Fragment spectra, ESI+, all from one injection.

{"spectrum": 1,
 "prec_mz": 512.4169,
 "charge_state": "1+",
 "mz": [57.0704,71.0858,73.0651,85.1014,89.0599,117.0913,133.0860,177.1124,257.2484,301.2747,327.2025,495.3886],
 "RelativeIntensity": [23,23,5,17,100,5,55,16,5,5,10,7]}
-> [M+NH4]+ of C26H54O8; a weak lead is Dodecylheptaglycol, CCCCCCCCCCCCOCCOCCOCCOCCOCCOCCOCCO or something close to it. Confidence 0.53. Retention time: 4.6 min.
Chance of each structure for C26H54O8 [M+NH4]+: Dodecylheptaglycol, CCCCCCCCCCCCOCCOCCOCCOCCOCCOCCOCCO (0.53); something else (0.47)
Peak assignments: 57.0704 = C4H9+; 71.0858 = C5H11+; 73.0651 = C4H9O+; 85.1014 = C6H13+; 89.0599 = C4H9O2+; 117.0913 = C6H13O2+; 133.0860 = C6H13O3+; 177.1124 = C8H17O4+; 257.2484 = C16H33O2+; 327.2025 = C14H31O8+; 495.3886 = C26H55O8+ (NH3 lost)

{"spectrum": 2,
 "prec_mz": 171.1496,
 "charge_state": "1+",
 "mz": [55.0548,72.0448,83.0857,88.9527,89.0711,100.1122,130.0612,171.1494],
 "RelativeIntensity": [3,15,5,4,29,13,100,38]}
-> C9H19N2O+; most likely C9H18N2O as [M+H]+. No structure assigned. Some main peaks are unassigned, so the spectrum may be mixed. Retention time: 4.6 min.

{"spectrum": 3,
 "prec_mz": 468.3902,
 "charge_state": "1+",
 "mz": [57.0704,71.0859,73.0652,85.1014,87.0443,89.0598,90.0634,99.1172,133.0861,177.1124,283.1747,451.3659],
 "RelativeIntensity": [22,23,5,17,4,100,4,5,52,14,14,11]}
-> [M+NH4]+ of C24H50O7; a weak lead is Hexaethylene glycol monododecyl ether, CCCCCCCCCCCCOCCOCCOCCOCCOCCOCCO or something close to it. Likely class: Organooxygen compounds. Confidence 0.57. Retention time: 4.7 min.
Chance of each structure for C24H50O7 [M+NH4]+: Hexaethylene glycol monododecyl ether, CCCCCCCCCCCCOCCOCCOCCOCCOCCOCCO (0.57); something else (0.43)
Peak assignments: 57.0704 = C4H9+; 71.0859 = C5H11+; 73.0652 = C4H9O+; 85.1014 = C6H13+; 87.0443 = C4H7O2+; 99.1172 = C7H15+; 283.1747 = C12H27O7+; 451.3659 = C24H51O7+ (NH3 lost)

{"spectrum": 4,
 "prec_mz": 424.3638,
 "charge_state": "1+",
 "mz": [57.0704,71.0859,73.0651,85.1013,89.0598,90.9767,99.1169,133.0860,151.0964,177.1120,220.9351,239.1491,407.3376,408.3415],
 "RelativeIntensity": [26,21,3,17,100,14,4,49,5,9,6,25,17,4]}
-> [M+NH4]+ of C22H46O6; a weak lead is Laureth-5, CCCCCCCCCCCCOCCOCCOCCOCCOCCO or something close to it. Confidence 0.68. Retention time: 4.7 min.
Chance of each structure for C22H46O6 [M+NH4]+: Laureth-5, CCCCCCCCCCCCOCCOCCOCCOCCOCCO (0.68); CCCCCC(C)CCCCCOCCOCCOCCOCCOCCO (0.07); CCCCCCCCC(C)CCOCCOCCOCCOCCOCCO (0.06); CCCCCCC(C)CCCCOCCOCCOCCOCCOCCO (0.03); something else (0.16)
Peak assignments: 57.0704 = C4H9+; 71.0859 = C5H11+; 85.1013 = C6H13+; 151.0964 = C6H15O4+; 239.1491 = C10H23O6+; 407.3376 = C22H47O6+ (NH3 lost)

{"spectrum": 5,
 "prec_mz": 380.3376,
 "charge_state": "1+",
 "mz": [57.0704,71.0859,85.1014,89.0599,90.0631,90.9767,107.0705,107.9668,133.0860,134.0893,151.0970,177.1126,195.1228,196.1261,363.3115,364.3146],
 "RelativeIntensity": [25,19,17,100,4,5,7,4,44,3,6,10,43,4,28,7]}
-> [M+NH4]+ of C20H42O5; a weak lead is 3,6,9,12-Tetraoxatetracosan-1-ol, CCCCCCCCCCCCOCCOCCOCCOCCO or something close to it. Confidence 0.67. Retention time: 4.7 min.
Chance of each structure for C20H42O5 [M+NH4]+: 3,6,9,12-Tetraoxatetracosan-1-ol, CCCCCCCCCCCCOCCOCCOCCOCCO (0.67); 2-[2-[2-(2-dodecan-2-yloxyethoxy)ethoxy]ethoxy]ethanol, CCCCCCCCCCC(C)OCCOCCOCCOCCO (0.09); 2-[2-[2-(2-dodecan-3-yloxyethoxy)ethoxy]ethoxy]ethanol, CCCCCCCCCC(CC)OCCOCCOCCOCCO (0.06); something else (0.18)
Peak assignments: 57.0704 = C4H9+; 71.0859 = C5H11+; 85.1014 = C6H13+; 107.0705 = C4H11O3+; 151.0970 = C6H15O4+; 195.1228 = C8H19O5+; 363.3115 = C20H43O5+ (NH3 lost)

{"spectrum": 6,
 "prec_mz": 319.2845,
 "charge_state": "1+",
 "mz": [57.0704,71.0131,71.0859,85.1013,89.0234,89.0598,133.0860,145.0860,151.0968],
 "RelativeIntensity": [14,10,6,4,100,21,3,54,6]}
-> [M+H]+ of C18H38O4; a weak lead is Triethylene Glycol Monododecyl Ether, CCCCCCCCCCCCOCCOCCOCCO or something close to it. Confidence 0.61. Retention time: 4.7 min.
Chance of each structure for C18H38O4 [M+H]+: Triethylene Glycol Monododecyl Ether, CCCCCCCCCCCCOCCOCCOCCO (0.61); something else (0.39)
Peak assignments: 57.0704 = C4H9+; 71.0131 = C3H3O2+; 71.0859 = C5H11+; 89.0234 = C3H5O3+; 145.0860 = C7H13O3+; 151.0968 = C6H15O4+

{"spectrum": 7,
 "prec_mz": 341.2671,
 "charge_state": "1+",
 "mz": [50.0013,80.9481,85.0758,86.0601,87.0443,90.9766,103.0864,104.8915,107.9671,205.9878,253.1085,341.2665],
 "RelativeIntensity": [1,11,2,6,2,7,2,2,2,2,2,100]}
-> Best ion formula, uncertain: C20H37O4+. This scan alone may not settle the call. Retention time: 4.7 min.

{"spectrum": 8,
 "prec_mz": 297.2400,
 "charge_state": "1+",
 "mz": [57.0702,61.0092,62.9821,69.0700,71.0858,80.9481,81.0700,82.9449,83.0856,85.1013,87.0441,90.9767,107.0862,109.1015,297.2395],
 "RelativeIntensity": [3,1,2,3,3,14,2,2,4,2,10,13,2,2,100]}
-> Composition C16H34NaO3+; not identified further. Another ion of the same compound would help confirm this. Retention time: 4.7 min.

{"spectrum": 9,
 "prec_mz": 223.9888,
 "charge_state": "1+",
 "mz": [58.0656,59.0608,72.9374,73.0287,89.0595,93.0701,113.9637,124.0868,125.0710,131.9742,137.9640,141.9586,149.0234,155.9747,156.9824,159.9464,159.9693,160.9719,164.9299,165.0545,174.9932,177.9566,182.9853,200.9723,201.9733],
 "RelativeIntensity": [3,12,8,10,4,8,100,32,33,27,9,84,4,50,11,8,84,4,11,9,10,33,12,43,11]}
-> Reads as inorganic or metal-containing ion. Confidence 0.80. Retention time: 4.7 min.

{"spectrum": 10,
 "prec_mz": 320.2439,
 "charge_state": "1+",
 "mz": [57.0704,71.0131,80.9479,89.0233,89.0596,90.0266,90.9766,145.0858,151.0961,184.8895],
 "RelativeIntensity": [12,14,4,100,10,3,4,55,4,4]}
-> [M+NH4]+ of C16H30O5; best candidate, uncertain: dibutyl 2-butoxybutanedioate, CCCCOC(=O)CC(OCCCC)C(=O)OCCCC. Confidence 0.53. Retention time: 4.7 min.
Chance of each structure for C16H30O5 [M+NH4]+: dibutyl 2-butoxybutanedioate, CCCCOC(=O)CC(OCCCC)C(=O)OCCCC (0.53); bis(2-methylpropyl) 2-(2-methylpropoxy)butanedioate, CC(C)COC(=O)CC(OCC(C)C)C(=O)OCC(C)C (0.15); bis(2-methylpropyl) 2-butoxybutanedioate, CCCCOC(CC(=O)OCC(C)C)C(=O)OCC(C)C (0.04); something else (0.28)
Peak assignments: 57.0704 = C4H9+; 71.0131 = C3H3O2+; 89.0233 = C3H5O3+; 89.0596 = C4H9O2+; 145.0858 = C7H13O3+; 151.0961 = C6H15O4+

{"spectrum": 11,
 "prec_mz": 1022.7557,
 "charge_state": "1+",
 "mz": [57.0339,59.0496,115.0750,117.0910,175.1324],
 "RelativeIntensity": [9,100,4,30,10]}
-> [M+NH4]+ of C51H104O18; best candidate, uncertain: CC(O)COC(C)COC(C)COC(C)COC(C)COC(C)COC(C)COC(C)COC(C)COC(C)COC(C)COC(C)COC(C)COC(C)COC(C)COC(C)COC(C)CO. Confidence 0.68. Retention time: 4.7 min.
Chance of each structure for C51H104O18 [M+NH4]+: CC(O)COC(C)COC(C)COC(C)COC(C)COC(C)COC(C)COC(C)COC(C)COC(C)COC(C)COC(C)COC(C)COC(C)COC(C)COC(C)COC(C)CO (0.68); something else (0.32)
Peak assignments: 57.0339 = C3H5O+; 59.0496 = C3H7O+; 115.0750 = C6H11O2+; 117.0910 = C6H13O2+; 175.1324 = C9H19O3+

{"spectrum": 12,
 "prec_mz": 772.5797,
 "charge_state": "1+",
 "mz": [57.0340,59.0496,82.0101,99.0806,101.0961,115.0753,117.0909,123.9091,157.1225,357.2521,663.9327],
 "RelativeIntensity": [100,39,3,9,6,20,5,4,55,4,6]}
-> C39H82NO13+; most likely C39H78O13 as [M+NH4]+. No structure assigned. Confidence 0.82. Retention time: 4.7 min.
Chance of each structure for C39H78O13 [M+NH4]+: C=CCOCC(C)OCC(C)OCC(C)OCC(C)OCC(C)OCC(C)OCC(C)OCC(C)OCC(C)OCC(C)OCC(C)OCC(C)O (in silico) (0.13); C=CCOC(C)COC(C)COC(C)COC(C)COC(C)COC(C)COC(C)COC(C)COC(C)COC(C)COC(C)COC(C)CO (in silico) (0.06); something else (0.81)
Peak assignments: 57.0340 = C3H5O+; 59.0496 = C3H7O+; 99.0806 = C6H11O+; 101.0961 = C6H13O+; 115.0753 = C6H11O2+; 117.0909 = C6H13O2+; 157.1225 = C9H17O2+

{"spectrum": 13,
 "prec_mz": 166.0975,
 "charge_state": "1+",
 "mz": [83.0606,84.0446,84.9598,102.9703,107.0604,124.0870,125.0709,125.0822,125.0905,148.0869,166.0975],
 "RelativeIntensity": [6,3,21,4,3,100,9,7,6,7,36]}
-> C8H12N3O+; most likely C8H11N3O as [M+H]+. No structure assigned. Confidence 0.87. Retention time: 4.8 min.
Chance of each structure for C8H11N3O [M+H]+: N-(2,4-diaminophenyl)acetamide, CC(=O)Nc1ccc(N)cc1N (0.08); CC(=O)Nc1cnc(C)nc1C (in silico) (0.05); N-(2,5-dimethylpyrimidin-4-yl)acetamide, CC(=O)Nc1nc(C)ncc1C (in silico) (0.03); something else (0.84)
Peak assignments: 83.0606 = C4H7N2+ (C4H5NO lost); 124.0870 = C6H10N3+ (C2H2O lost); 125.0709 = C6H9N2O+ (C2H3N lost); 148.0869 = C8H10N3+ (H2O lost); 166.0975 = C8H12N3O+ (precursor)

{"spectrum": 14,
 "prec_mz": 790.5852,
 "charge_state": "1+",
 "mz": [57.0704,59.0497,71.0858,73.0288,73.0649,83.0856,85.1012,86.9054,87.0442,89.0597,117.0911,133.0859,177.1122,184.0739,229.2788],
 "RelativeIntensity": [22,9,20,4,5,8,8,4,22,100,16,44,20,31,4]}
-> By mass alone: 89.0597 C4H9O2+, 87.0442 C4H7O2+, 85.1012 C6H13+, 83.0856 C6H11+, 71.0858 C5H11+, 59.0497 C3H7O+, 57.0704 C4H9+. Often a marker: 89.0597 (polyethylene glycol unit); isomers are possible. No formula scored well. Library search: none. Retention time: 4.8 min.

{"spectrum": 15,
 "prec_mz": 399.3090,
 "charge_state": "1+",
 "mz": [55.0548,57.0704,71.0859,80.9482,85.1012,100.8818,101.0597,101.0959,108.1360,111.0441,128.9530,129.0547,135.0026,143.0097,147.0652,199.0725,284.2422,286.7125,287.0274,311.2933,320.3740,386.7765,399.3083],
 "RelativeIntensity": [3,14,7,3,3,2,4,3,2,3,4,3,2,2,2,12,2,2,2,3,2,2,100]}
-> [M+Na]+ of C21H44O5; a weak lead is 2-[2-[2-(2-tridecoxyethoxy)ethoxy]ethoxy]ethanol, CCCCCCCCCCCCCOCCOCCOCCOCCO or something close to it. Another ion of the same compound would help confirm this. Confidence 0.53. Retention time: 4.8 min.
Peak assignments: 55.0548 = C4H7+; 57.0704 = C4H9+; 71.0859 = C5H11+; 85.1012 = C6H13+; 101.0597 = C5H9O2+; 101.0959 = C6H13O+; 111.0441 = C6H7O2+; 129.0547 = C6H9O3+; 147.0652 = C6H11O4+; 311.2933 = C20H39O2+ (CH5NaO3 lost); 399.3083 = C21H44NaO5+ (precursor)

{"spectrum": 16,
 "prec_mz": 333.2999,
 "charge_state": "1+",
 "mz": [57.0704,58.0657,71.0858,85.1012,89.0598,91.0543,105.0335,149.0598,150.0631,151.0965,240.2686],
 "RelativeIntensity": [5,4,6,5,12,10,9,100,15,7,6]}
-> C19H41O4+; most likely C19H40O4 as [M+H]+. No structure assigned. Retention time: 4.8 min.

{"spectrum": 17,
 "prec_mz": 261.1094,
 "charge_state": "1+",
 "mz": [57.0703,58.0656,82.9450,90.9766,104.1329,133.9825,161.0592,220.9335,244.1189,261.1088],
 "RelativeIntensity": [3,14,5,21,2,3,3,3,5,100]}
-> Best ion formula, uncertain: C13H18NaO4+. Another ion of the same compound would help confirm this. Retention time: 4.8 min.

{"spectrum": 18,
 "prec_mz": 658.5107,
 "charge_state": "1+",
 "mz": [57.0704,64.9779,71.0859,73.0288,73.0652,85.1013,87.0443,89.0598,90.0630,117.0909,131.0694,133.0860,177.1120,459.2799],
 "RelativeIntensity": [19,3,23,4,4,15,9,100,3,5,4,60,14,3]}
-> [M+NH4]+ of C33H68O11; a weak lead is C13-Alcohol-10-ethoxylate, CCCCCCCCCCCCCOCCOCCOCCOCCOCCOCCOCCOCCOCCOCCO or something close to it. Confidence 0.52. Retention time: 4.8 min.
Chance of each structure for C33H68O11 [M+NH4]+: C13-Alcohol-10-ethoxylate, CCCCCCCCCCCCCOCCOCCOCCOCCOCCOCCOCCOCCOCCOCCO (0.38); CC(C)CCCCCCCCCCOCCOCCOCCOCCOCCOCCOCCOCCOCCOCCO (0.04); something else (0.58)
Peak assignments: 57.0704 = C4H9+; 71.0859 = C5H11+; 73.0288 = C3H5O2+; 73.0652 = C4H9O+; 85.1013 = C6H13+; 87.0443 = C4H7O2+; 89.0598 = C4H9O2+; 117.0909 = C6H13O2+; 133.0860 = C6H13O3+; 177.1120 = C8H17O4+

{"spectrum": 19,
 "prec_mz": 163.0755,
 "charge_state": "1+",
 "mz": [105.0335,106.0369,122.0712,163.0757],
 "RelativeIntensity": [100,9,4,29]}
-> Composition C10H11O2+; not identified further. This scan alone may not settle the call. Confidence 0.95. Retention time: 4.8 min.
Chance of each structure for C10H10O2 [M+H]+: Benzoylacetone, CC(=O)CC(=O)c1ccccc1 (0.37); Allyl benzoate, C=CCOC(=O)c1ccccc1 (0.09); something else (0.54)
Peak assignments: 105.0335 = C7H5O+ (C3H6O lost); 163.0757 = C10H11O2+ (precursor)

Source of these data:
Acquired on: Q Exactive
Study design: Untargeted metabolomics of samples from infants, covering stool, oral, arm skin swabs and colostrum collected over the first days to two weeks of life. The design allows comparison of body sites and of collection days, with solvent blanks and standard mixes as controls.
Run type: blank
Method: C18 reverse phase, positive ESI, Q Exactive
